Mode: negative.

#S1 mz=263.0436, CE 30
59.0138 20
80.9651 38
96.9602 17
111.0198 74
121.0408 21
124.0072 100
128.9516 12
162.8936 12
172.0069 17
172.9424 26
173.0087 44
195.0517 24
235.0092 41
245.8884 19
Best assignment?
Composition C9H12ClN2O5-; not identified further. Retention time: 0.9 min.

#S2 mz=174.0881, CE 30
131.0824 100 C5H11N2O2- (HNCO lost)
174.0881 2 precursor
What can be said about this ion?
[M-H]- of C6H13N3O3, probably Citrulline, NC(=O)NCCCC(N)C(=O)O. Class: Carboxylic acids and derivatives. Confidence 0.75. Retention time: 0.9 min.
Possible structures for C6H13N3O3 [M-H]- (probability): Citrulline, NC(=O)NCCCC(N)C(=O)O 0.75 | something else 0.25

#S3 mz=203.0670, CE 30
74.0246 41 C2H4NO2- (C5H7NO3 lost)
87.0562 47 C3H7N2O- (C4H4O4 lost)
98.0247 6 C4H4NO2- (C3H7NO3 lost)
128.0354 17 C5H6NO3- (C2H5NO2 lost)
129.0667 33 C5H9N2O2- (C2H2O3 lost)
141.0667 9 C6H9N2O2- (CH2O3 lost)
145.0622 25 C5H9N2O3- (C2H2O2 lost)
146.0454 50 C5H8NO4- (C2H3NO lost)
159.9700 9
168.0283 9
173.0564 100 C6H9N2O4- (CH2O lost)
173.0932 7
185.0563 8 C7H9N2O4- (H2O lost)
203.0666 8 precursor
What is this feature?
[M-H]- of C7H12N2O5; a weak lead is 2-[[(2S)-2-acetamido-3-hydroxypropanoyl]amino]acetic acid, CC(=O)NC(CO)C(=O)NCC(=O)O or something close to it. Class: Carboxylic acids and derivatives. Confidence 0.53. Retention time: 0.9 min.
Possible structures for C7H12N2O5 [M-H]- (probability): 2-[[(2S)-2-acetamido-3-hydroxypropanoyl]amino]acetic acid, CC(=O)NC(CO)C(=O)NCC(=O)O 0.53 | 2-[(2-acetamidoacetyl)amino]-3-hydroxypropanoic acid, CC(=O)NCC(=O)NC(CO)C(=O)O 0.04 | something else 0.43

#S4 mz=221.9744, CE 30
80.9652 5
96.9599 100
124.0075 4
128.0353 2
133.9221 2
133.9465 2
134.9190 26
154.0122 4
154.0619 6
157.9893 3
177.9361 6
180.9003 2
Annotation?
Likely inorganic or metal-containing ion. Confidence 0.80. Retention time: 0.9 min.

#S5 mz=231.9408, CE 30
74.0069 15 C2H4NS- (CH2O5S2 lost)
79.9574 15
80.9650 23 HO3S- (C3H5NO2S2 lost)
112.9371 100 HO3S2- (C3H5NO2S lost)
131.0826 19
143.9513 7
143.9757 8
144.9093 25 HO3S3- (C3H5NO2 lost)
151.9844 19 C3H6NO2S2- (SO3 lost)
167.9794 12 C3H6NO3S2- (O2S lost)
174.0885 8
187.1079 7
187.9646 40
231.9419 23 precursor
What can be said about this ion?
[M-H]- of C3H7NO5S3; a weak lead is 3-(Sulfodisulfanyl)-alanine, NC(CSSS(=O)(=O)O)C(=O)O or something close to it. Confidence 0.50. Retention time: 0.9 min.
Possible structures for C3H7NO5S3 [M-H]- (probability): 3-(Sulfodisulfanyl)-alanine, NC(CSSS(=O)(=O)O)C(=O)O 0.40 | something else 0.60

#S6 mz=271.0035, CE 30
124.0072 100 C2H6NO3S- (C2H6NNaO3S lost)
188.9867 4
217.9311 5
235.9423 2
271.0012 2 precursor
Identity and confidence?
Ion formula probably C4H12N2NaO6S2-. Another ion of the same compound would help confirm this. Confidence 0.87. Retention time: 0.9 min.

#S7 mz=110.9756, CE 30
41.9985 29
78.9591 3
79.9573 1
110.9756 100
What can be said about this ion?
Composition CH3O4S-; not identified further. The spectrum may be mixed. Retention time: 0.9 min.

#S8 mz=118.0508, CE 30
59.0137 4 C2H3O2- (C2H5NO lost)
72.0090 3
74.0246 100 C2H4NO2- (C2H4O lost)
118.0507 57 precursor
What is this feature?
Tentatively threonine, CC(O)C(N)C(=O)O (C4H9NO3, [M-H]-). Confidence 0.70. Retention time: 0.9 min.
Possible structures for C4H9NO3 [M-H]- (probability): threonine, CC(O)C(N)C(=O)O 0.70 | something else 0.30

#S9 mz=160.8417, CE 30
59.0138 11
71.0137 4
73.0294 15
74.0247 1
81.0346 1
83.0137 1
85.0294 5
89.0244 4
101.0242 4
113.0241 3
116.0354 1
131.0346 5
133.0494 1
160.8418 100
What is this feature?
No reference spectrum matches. Formula: undetermined. Retention time: 0.9 min.

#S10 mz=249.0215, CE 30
80.9652 3
87.0090 3
112.0400 4
124.0072 100 C2H6NO3S- (C2H7NO3S lost)
167.0204 3
168.8901 4
213.9009 3
Annotation?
Ion formula probably C4H13N2O6S2-. Confidence 0.89. Retention time: 0.9 min.

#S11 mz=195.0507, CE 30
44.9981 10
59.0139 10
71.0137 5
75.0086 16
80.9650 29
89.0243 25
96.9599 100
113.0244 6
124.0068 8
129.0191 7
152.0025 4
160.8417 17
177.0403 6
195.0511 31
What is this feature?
Composition C6H11O7-; not identified further. Some main peaks are unassigned, so the spectrum may be mixed. Retention time: 0.9 min.

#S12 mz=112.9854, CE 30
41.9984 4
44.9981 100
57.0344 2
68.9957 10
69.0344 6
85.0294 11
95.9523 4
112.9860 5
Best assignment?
Ion formula probably C2F3O2-. Retention time: 0.9 min.

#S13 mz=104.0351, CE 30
59.0137 4 C2H3O2- (CH3NO lost)
60.0171 3
74.0246 94 C2H4NO2- (CH2O lost)
75.0086 3
104.0351 100 precursor
Annotation?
Tentatively SERINE, NC(CO)C(=O)O (C3H7NO3, [M-H]-). Class: Carboxylic acids and derivatives. Confidence 0.66. Retention time: 0.9 min.
Possible structures for C3H7NO3 [M-H]- (probability): SERINE, NC(CO)C(=O)O 0.66 | 2,3-dihydroxypropanamide, NC(=O)C(O)CO 0.08 | something else 0.26

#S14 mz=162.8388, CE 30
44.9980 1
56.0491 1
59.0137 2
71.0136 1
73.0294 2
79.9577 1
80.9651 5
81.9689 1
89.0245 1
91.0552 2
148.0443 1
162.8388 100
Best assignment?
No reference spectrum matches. Formula: undetermined. Retention time: 0.9 min.

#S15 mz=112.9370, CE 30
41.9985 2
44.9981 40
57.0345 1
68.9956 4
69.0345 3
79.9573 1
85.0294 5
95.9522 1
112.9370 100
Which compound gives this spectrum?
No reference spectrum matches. Formula: undetermined. The spectrum may be mixed. Retention time: 0.9 min.

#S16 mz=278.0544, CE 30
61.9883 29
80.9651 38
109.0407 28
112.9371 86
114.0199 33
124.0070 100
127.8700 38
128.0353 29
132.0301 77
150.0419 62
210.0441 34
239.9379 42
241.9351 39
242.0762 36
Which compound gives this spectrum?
Likely inorganic or metal-containing ion. A better scan would help confirm this. Confidence 0.78. Retention time: 0.9 min.

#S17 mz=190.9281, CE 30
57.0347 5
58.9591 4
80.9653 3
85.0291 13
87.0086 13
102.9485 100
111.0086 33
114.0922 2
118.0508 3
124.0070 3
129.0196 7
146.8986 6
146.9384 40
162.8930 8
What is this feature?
Likely inorganic or metal-containing ion. Confidence 0.80. Retention time: 0.9 min.

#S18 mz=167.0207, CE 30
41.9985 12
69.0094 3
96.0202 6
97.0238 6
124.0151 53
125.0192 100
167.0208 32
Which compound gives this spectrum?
[M-H]- of C5H4N4O3, probably Uric acid, O=c1[nH]c(=O)c2[nH]c(O)nc2[nH]1. Some main peaks are unassigned, so the spectrum may be mixed. Retention time: 0.9 min.

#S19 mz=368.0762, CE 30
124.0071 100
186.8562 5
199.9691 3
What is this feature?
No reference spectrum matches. Candidate ion formulas, none certain: C11H18N3O9S- (score 0.76, explains 65%). Top candidate: [M-H]- of C11H19N3O9S. Retention time: 1.0 min.

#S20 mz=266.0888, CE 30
59.0136 2
80.9650 3
96.9600 6
124.0070 3
128.0350 4 C5H6NO3- (C5H6N4O lost)
150.0418 100 C5H4N5O- from *n1cnc2c(O)nc(=N)[nH]c21
176.0575 6 C7H6N5O- (C3H6O3 lost)
184.0609 2
266.0889 56 precursor
Identity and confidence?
[M-H]- of C10H13N5O4, probably 2'-Deoxyguanosine, N=c1nc(O)c2ncn(C3CC(O)C(CO)O3)c2[nH]1. Class: Purine nucleosides. Confidence 0.79. Retention time: 1.0 min.
Possible structures for C10H13N5O4 [M-H]- (probability): 2'-Deoxyguanosine, N=c1nc(O)c2ncn(C3CC(O)C(CO)O3)c2[nH]1 0.79 | something else 0.21

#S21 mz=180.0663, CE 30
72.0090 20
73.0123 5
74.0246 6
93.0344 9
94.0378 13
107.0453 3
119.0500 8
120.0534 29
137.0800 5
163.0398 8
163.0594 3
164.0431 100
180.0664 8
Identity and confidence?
Composition C9H10NO3-; not identified further. Some main peaks are unassigned, so the spectrum may be mixed. Retention time: 1.0 min.

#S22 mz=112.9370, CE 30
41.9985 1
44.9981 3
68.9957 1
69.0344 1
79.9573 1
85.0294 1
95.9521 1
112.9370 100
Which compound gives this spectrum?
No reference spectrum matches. Formula: undetermined. Retention time: 1.0 min.

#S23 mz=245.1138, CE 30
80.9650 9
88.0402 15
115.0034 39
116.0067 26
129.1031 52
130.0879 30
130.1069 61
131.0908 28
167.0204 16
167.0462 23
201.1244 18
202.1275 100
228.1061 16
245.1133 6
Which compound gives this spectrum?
Ion formula probably C10H17N2O5-. Some main peaks are unassigned, so the spectrum may be mixed. Retention time: 1.0 min.

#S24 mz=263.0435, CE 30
80.9650 15
96.9599 4
101.0242 3
111.0198 100 C4H3N2O2- (C5H9ClO3 lost)
120.0124 6
128.0352 3
130.0879 3
138.0557 31 C7H8NO2- (C2H4ClNO3 lost)
180.0656 12 C9H10NO3- (H2ClNO2 lost)
184.0607 4 C8H10NO4- (CH2ClNO lost)
189.0301 12
201.0100 3
203.0459 4
227.0668 14 C9H11N2O5- (HCl lost)
What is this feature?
Tentatively deoxyuridine, O=c1ccn(C2CC(O)C(CO)O2)c(=O)[nH]1 (C9H12N2O5, [M+Cl]-). Confidence 0.64. Retention time: 1.0 min.
Possible structures for C9H12N2O5 [M+Cl]- (probability): deoxyuridine, O=c1ccn(C2CC(O)C(CO)O2)c(=O)[nH]1 0.64 | CC1OC(n2ccc(=O)[nH]c2=O)C(O)C1O 0.15 | O=c1ccn(C2COC(CO)C2O)c(=O)[nH]1 0.03 | O=c1ccn(C2OC(CO)C2CO)c(=O)[nH]1 0.03 | something else 0.15

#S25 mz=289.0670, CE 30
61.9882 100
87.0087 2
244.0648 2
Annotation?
Ion formula probably C10H13N2O8-. Confidence 0.89. Retention time: 1.0 min.

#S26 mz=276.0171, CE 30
74.0246 2
186.0219 100 C7H8NO3S- (C2H2O4 lost)
204.0325 6 C7H10NO4S- (C2O3 lost)
230.0117 46 C8H8NO5S- (CH2O2 lost)
231.1175 2
232.0271 3
248.0223 32 C8H10NO6S- (CO lost)
276.0175 3 precursor
Best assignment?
Ion formula probably C9H10NO7S-. Confidence 0.67. Retention time: 1.1 min.

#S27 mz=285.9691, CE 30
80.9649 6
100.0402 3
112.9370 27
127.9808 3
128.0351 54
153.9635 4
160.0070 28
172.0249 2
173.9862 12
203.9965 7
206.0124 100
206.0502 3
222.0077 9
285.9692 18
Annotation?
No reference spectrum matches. Candidate ion formulas, none certain: C6H8NO8S2- (score 0.58, explains 93%). Top candidate: [M-H]- of C6H9NO8S2. Assuming C6H8NO8S2-: peaks explained: 222.0077 C6H8NO6S-, 206.0124 C6H8NO5S-, 203.9965 C6H6NO5S-, 173.9862 C5H4NO4S-, 160.0070 C5H6NO3S-, 128.0351 C5H6NO3-, 112.9370 HO3S2-, 80.9649 HO3S-. Neutral losses: SO3 to 206.0124. Retention time: 1.1 min.

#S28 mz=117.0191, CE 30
73.0294 100 C3H5O2- (CO2 lost)
99.0087 12 C4H3O3- (H2O lost)
117.0191 86 precursor
Best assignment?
[M-H]- of C4H6O4, probably Succinic acid, O=C(O)CCC(=O)O. Confidence 0.72. Retention time: 1.1 min.
Possible structures for C4H6O4 [M-H]- (probability): Succinic acid, O=C(O)CCC(=O)O 0.72 | something else 0.28

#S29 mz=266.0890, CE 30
134.8936 2
150.0418 94 C5H4N5O- (C5H8O3 lost)
151.0257 6 C5H3N4O2- (C5H9NO2 lost)
176.0575 9 C7H6N5O- (C3H6O3 lost)
219.9829 31
230.1138 6
237.9931 3
266.0889 100 precursor
Annotation?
Tentatively 2'-Deoxyguanosine, N=c1nc(O)c2ncn(C3CC(O)C(CO)O3)c2[nH]1 (C10H13N5O4, [M-H]-). Class: Purine nucleosides. Confidence 0.64. Retention time: 1.1 min.
Possible structures for C10H13N5O4 [M-H]- (probability): 2'-Deoxyguanosine, N=c1nc(O)c2ncn(C3CC(O)C(CO)O3)c2[nH]1 0.64 | O=c1[nH]c(NC2CC(O)C(CO)O2)nc2nc[nH]c12 0.06 | something else 0.30

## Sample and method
Organism or sample type: Mus musculus
MS platform: Thermo Orbitrap Exploris 120
Dose: 0 mg/kg
Material: ileal contents
Time: 8 weeks
Treatment: saline control (gavage)
Strain: C57BL/6J
Extract: 80% methanol-water
Title: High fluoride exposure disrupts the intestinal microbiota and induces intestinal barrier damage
